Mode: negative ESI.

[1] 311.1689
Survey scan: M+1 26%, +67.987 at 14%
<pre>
(123.9106 2.90%)
(183.0117 42.33%) [C8H7O3S-]
(184.0191 6.18%) [C8H8O3S-•]
(273.1906 3.69%)
(301.7890 6.41%)
(311.1687 100.00%) [C17H27O3S- precursor]
</pre>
Ion formula probably C17H27O3S-. Confidence 0.64. RT = 3.1 min Energy setting: 40.
Candidates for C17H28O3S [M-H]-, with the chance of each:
4-undecan-3-ylbenzenesulfonic acid, CCCCCCCCC(CC)c1ccc(S(=O)(=O)O)cc1: 22%
C11-LAS, CCCCCCC(CCCC)c1ccc(S(=O)(=O)O)cc1: 11%
4-undecylbenzenesulfonic acid, CCCCCCCCCCCc1ccc(S(=O)(=O)O)cc1: 8%
4-undecan-2-ylbenzenesulfonic acid, CCCCCCCCCC(C)c1ccc(S(=O)(=O)O)cc1: 3%
none of these: 56%

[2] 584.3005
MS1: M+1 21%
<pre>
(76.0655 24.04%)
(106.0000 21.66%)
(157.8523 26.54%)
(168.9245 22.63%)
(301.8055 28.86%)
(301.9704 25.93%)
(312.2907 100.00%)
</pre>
Formula candidates: C29H47NO9P- (38% of fragment height). RT = 3.1 min Energy setting: 40.

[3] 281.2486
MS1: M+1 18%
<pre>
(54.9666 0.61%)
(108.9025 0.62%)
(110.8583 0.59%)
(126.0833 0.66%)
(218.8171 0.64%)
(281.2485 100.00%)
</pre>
Ion formula probably C18H33O2-. RT = 3.1 min Energy setting: 40.

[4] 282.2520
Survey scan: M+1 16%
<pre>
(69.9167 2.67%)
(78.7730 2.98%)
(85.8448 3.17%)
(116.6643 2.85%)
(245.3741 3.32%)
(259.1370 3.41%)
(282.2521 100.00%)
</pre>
Ion formula probably C18H33O2-. What was isolated is the M+1 isotope of that ion. RT = 3.1 min Energy setting: 40.

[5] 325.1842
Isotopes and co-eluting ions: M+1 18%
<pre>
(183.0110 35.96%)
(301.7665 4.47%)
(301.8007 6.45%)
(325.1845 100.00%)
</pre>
Ion formula probably C18H29O3S-. A better scan would help confirm this. RT = 3.1 min Energy setting: 40.

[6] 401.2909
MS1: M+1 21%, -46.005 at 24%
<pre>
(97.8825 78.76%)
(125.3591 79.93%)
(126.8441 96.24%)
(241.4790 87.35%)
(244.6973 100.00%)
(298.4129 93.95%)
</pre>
Ion formula probably C22H41O6-. A better scan would help confirm this. Much of the strong signal is not assigned to this ion. RT = 3.1 min Energy setting: 40.

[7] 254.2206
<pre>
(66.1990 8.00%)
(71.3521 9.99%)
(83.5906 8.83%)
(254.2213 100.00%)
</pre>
Ion formula probably C16H29O2-. What was isolated is the M+1 isotope of that ion. RT = 3.1 min Energy setting: 40.

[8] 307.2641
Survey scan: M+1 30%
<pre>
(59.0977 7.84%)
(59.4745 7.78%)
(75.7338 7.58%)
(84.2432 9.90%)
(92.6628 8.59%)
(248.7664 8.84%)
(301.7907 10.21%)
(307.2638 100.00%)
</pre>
Composition C20H35O2-; not identified further. A better scan would help confirm this. RT = 3.2 min Energy setting: 40.

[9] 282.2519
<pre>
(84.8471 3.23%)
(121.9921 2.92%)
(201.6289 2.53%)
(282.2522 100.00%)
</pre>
Ion formula probably C18H33O2-. What was isolated is the M+1 isotope of that ion. RT = 3.2 min Energy setting: 40.

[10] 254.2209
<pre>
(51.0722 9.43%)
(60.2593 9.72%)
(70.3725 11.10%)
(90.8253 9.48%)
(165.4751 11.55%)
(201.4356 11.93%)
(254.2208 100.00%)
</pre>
Ion formula probably C16H29O2-. What was isolated is the M+1 isotope of that ion. RT = 3.2 min Energy setting: 40.

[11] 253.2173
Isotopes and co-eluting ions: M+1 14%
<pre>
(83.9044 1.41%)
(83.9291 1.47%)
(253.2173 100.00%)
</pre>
Ion formula probably C16H29O2-. A better scan would help confirm this. RT = 3.2 min Energy setting: 40.

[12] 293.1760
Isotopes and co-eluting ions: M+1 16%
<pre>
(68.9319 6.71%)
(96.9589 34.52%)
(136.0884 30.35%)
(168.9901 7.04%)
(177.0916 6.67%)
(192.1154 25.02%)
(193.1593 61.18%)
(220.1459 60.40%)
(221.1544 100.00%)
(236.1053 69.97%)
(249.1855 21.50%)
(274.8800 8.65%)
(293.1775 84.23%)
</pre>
Neutral losses: CO2 to 249.1855. Formula candidates: C17H25O4- (58% of fragment height). Under C17H25O4-: fragment formulas: 249.1855 C16H25O2-, 221.1544 C14H21O2-, 193.1593 C13H21O-, 177.0916 C11H13O2-. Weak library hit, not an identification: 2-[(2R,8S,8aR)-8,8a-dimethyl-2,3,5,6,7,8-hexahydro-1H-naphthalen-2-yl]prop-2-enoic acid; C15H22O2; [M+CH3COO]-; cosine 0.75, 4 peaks. RT = 3.2 min Energy setting: 40.

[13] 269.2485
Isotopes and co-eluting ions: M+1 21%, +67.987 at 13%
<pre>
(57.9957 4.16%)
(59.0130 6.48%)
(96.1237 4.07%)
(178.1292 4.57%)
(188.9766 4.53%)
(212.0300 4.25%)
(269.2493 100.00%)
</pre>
Ion formula probably C17H33O2-. RT = 3.2 min Energy setting: 40.

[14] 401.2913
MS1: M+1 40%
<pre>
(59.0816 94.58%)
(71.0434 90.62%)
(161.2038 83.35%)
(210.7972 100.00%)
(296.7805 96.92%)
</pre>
Ion formula probably C22H41O6-. A better scan would help confirm this. Much of the strong signal is not assigned to this ion. RT = 3.2 min Energy setting: 40.

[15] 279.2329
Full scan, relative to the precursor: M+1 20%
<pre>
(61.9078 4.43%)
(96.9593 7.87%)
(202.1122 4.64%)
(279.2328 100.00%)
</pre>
Ion formula probably C18H31O2-. RT = 3.2 min Energy setting: 40.

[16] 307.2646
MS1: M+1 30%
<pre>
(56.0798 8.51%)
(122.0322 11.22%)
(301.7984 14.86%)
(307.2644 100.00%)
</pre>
Composition C20H35O2-; not identified further. A better scan would help confirm this. RT = 3.3 min Energy setting: 40.

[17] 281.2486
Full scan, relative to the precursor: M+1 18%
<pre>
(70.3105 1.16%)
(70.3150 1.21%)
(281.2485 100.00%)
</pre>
Ion formula probably C18H33O2-. A better scan would help confirm this. RT = 3.3 min Energy setting: 40.

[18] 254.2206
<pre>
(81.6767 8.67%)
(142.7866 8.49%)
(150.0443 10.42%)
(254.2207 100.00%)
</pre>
Ion formula probably C16H29O2-. What was isolated is the M+1 isotope of that ion. RT = 3.3 min Energy setting: 40.

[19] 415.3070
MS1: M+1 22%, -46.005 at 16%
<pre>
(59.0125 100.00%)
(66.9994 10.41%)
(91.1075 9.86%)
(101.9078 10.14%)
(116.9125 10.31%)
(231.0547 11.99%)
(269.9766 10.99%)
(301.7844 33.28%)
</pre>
Ion formula probably C23H43O6-. A better scan would help confirm this. RT = 3.3 min Energy setting: 40.

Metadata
MS platform: Thermo Q Exactive HF hybrid Orbitrap
Run details: run type: blank
Dataset: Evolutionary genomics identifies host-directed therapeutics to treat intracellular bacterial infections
